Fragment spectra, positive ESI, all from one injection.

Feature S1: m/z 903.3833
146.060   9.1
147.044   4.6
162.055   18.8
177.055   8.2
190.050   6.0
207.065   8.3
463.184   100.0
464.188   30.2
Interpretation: [2M+Na]+ of C24H28N2O6, probably Diferuloyl putrescine, COc1cc(C=CC(=O)NCCCCNC(=O)C=Cc2ccc(O)c(OC)c2)ccc1O. This ion alone may not settle the call. RT 3.1 min.
Annotated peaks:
190.050 = C10H8NO3+
177.055 = C10H9O3+ feruloyl acylium
162.055 = C9H8NO2+
147.044 = C9H7O2+ coumaroyl acylium
146.060 = C9H8NO+

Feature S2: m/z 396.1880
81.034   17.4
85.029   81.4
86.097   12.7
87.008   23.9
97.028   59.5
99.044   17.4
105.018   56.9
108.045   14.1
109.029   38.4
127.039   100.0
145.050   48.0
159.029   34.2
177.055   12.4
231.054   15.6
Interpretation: Ion formula probably C16H30NO10+. RT 3.1 min.
Candidates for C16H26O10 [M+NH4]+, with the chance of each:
CCCCCCC(=O)OC1OC(COC(=O)CC(=O)O)C(O)C(O)C1O (in silico): 14%
not listed: 86%
Annotated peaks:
177.055 = C10H9O3+
159.029 = C6H7O5+
145.050 = C6H9O4+
127.039 = C6H7O3+
109.029 = C6H5O2+
105.018 = C3H5O4+
99.044 = C5H7O2+
97.028 = C5H5O2+
87.008 = C3H3O3+
85.029 = C4H5O2+
81.034 = C5H5O+

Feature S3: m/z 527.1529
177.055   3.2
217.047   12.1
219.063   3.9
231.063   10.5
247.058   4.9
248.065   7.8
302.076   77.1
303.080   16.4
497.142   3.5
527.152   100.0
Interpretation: Likely formula C25H28O11 ([M+Na]+, ion C25H28NaO11+). RT 3.1 min.
Annotated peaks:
527.152 = C25H28NaO11+ precursor
497.142 = C24H26NaO10+ (CH2O lost)
302.076 = C14H15NaO6+•
248.065 = C11H13NaO5+•
247.058 = C11H12NaO5+
231.063 = C11H12NaO4+
219.063 = C10H12NaO4+
217.047 = C10H10NaO4+
177.055 = C10H9O3+

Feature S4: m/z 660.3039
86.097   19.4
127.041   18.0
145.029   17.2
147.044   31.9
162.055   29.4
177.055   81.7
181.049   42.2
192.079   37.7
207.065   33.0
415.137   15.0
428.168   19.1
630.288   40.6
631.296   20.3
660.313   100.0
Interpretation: Low-mass fragments fit 86.097 C5H12N+. Commonly read as 86.097 (leucine or isoleucine immonium), though other structures fit. RT 3.0 min.

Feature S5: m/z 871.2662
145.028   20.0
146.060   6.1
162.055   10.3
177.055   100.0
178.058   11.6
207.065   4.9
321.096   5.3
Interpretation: Tentatively COc1cc(C=CC(=O)OCC2OC(CO)(OC3OC(CO)C(O)C(O)C3O)C(OC(=O)C=Cc3ccc(O)c(OC)c3)C2OC(=O)C=Cc2ccc(O)c(OC)c2)ccc1O or a related isomer (C42H46O20, [M+H]+). Class: Cinnamic acids and derivatives. RT 3.0 min.
Annotated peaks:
321.096 = C16H17O7+
207.065 = C11H11O4+
177.055 = C10H9O3+
145.028 = C9H5O2+

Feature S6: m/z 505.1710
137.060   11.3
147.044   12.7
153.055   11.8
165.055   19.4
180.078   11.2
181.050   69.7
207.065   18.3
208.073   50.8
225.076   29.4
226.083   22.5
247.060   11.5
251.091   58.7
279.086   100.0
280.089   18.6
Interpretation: Ion formula probably C25H29O11+. RT 3.1 min.
Annotated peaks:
279.086 = C14H15O6+
251.091 = C13H15O5+
247.060 = C13H11O5+
226.083 = C11H14O5+•
225.076 = C11H13O5+
208.073 = C11H12O4+•
207.065 = C11H11O4+
181.050 = C9H9O4+
180.078 = C10H12O3+•
165.055 = C9H9O3+
153.055 = C8H9O3+
147.044 = C9H7O2+
137.060 = C8H9O2+

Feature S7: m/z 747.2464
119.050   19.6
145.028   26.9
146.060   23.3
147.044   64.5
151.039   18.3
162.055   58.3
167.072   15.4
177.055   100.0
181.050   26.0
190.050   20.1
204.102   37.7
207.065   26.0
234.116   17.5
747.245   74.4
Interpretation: Not annotated. RT 3.0 min.

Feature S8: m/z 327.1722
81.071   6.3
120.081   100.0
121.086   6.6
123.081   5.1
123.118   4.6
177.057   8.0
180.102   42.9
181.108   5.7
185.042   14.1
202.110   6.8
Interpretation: [M+H]+ of C19H22N2O3; probably COC(=O)C(Cc1ccccc1)NC(=O)C(N)Cc1ccccc1 or a near isomer. RT 3.0 min.
Candidates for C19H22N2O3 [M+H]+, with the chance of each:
COC(=O)C(Cc1ccccc1)NC(=O)C(N)Cc1ccccc1: 75%
not listed: 25%
Annotated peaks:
180.102 = C10H14NO2+
123.118 = C9H15+
123.081 = C8H11O+
120.081 = C8H10N+
81.071 = C6H9+

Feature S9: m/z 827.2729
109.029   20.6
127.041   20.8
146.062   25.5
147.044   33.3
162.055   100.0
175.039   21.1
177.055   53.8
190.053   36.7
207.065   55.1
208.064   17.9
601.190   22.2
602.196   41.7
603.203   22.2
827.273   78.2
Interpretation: Low-mass fragments fit 109.029 C6H5O2+. RT 3.1 min.

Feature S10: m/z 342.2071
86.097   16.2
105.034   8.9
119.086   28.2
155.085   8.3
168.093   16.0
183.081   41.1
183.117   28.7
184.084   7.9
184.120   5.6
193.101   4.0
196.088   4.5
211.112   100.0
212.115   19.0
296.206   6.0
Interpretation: Ion formula probably C21H28NO3+. RT 3.1 min.
Annotated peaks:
211.112 = C15H15O+
193.101 = C15H13+
183.117 = C14H15+
183.081 = C13H11O+
168.093 = C13H12+•
155.085 = C12H11+
119.086 = C9H11+
105.034 = C7H5O+
86.097 = C5H12N+

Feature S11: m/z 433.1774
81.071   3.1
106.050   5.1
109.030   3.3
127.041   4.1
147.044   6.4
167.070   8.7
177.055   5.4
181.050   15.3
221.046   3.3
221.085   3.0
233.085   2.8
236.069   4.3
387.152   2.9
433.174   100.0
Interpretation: Low-mass fragments fit 106.050 C3H8NO3+, 81.071 C6H9+. RT 3.1 min.

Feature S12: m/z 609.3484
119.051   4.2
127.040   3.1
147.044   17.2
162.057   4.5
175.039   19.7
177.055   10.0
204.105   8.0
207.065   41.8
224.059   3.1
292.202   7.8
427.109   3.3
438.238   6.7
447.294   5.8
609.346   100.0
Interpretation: Ion formula probably C27H54NaO13+. This ion alone may not settle the call. RT 3.1 min.
Annotated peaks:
609.346 = C27H54NaO13+ precursor
447.294 = C21H44NaO8+
207.065 = C11H11O4+
177.055 = C10H9O3+
175.039 = C10H7O3+
147.044 = C9H7O2+

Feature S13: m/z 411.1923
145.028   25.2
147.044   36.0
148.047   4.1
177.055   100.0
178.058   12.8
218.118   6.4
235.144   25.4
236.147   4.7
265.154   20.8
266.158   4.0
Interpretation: [M+H]+ of C23H26N2O5, probably COc1cc(C=CC(=O)NCCCCNC(=O)C=Cc2ccc(O)cc2)ccc1O. RT 3.1 min.
Candidates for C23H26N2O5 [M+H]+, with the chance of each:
COc1cc(C=CC(=O)NCCCCNC(=O)C=Cc2ccc(O)cc2)ccc1O: 71%
Coumaroyl feruloylputrescine, COc1cc(C=CC(=O)N(CCCCN)C(=O)C=Cc2ccc(O)cc2)ccc1O: 4%
not listed: 25%
Annotated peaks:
265.154 = C14H21N2O3+
235.144 = C13H19N2O2+
218.118 = C13H16NO2+
177.055 = C10H9O3+ feruloyl acylium
147.044 = C9H7O2+ coumaroyl acylium
145.028 = C9H5O2+

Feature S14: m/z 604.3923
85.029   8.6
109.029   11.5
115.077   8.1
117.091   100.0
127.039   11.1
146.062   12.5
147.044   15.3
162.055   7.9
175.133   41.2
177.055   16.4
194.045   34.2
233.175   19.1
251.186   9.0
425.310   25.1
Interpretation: Ion formula probably C27H58NO13+. RT 3.1 min.
Annotated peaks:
425.310 = C21H45O8+
251.186 = C12H27O5+
233.175 = C12H25O4+
194.045 = C9H8NO4+
177.055 = C10H9O3+
175.133 = C9H19O3+
162.055 = C9H8NO2+
147.044 = C9H7O2+
127.039 = C6H7O3+
117.091 = C6H13O2+
109.029 = C6H5O2+
85.029 = C4H5O2+

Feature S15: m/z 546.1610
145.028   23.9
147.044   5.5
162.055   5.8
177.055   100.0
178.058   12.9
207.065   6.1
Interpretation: Ion formula probably C26H28NO12+. RT 3.0 min.
Annotated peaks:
207.065 = C11H11O4+
177.055 = C10H9O3+
162.055 = C9H8NO2+
147.044 = C9H7O2+
145.028 = C9H5O2+

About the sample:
Sample origin: Zea mays with Bacillus subtilis
MS platform: Q-Exactive
Preparation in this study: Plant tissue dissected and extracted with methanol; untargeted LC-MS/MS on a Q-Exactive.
Extract: methanol
Material: corn plant tissue
Treatment: Bacillus subtilis inoculation
Data set: Corn-Bacillus Interaction V
MassIVE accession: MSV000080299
